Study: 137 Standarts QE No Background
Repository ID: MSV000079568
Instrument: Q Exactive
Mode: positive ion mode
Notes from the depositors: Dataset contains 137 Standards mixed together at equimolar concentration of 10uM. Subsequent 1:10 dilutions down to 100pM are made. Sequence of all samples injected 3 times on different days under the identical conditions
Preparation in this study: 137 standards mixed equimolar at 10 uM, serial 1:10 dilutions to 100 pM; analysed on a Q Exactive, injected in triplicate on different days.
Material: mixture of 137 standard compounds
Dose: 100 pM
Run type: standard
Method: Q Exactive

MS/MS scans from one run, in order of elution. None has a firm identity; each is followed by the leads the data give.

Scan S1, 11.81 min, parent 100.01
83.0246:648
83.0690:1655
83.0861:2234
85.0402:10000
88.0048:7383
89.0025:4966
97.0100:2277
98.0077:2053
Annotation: No confident match or formula.

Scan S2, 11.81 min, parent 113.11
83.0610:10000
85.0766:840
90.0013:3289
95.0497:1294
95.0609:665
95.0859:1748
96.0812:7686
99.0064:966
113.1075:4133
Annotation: No annotation.

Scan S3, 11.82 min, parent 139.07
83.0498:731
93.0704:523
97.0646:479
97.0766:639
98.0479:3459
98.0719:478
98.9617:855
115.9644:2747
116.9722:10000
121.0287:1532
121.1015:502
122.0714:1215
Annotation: Unknown.
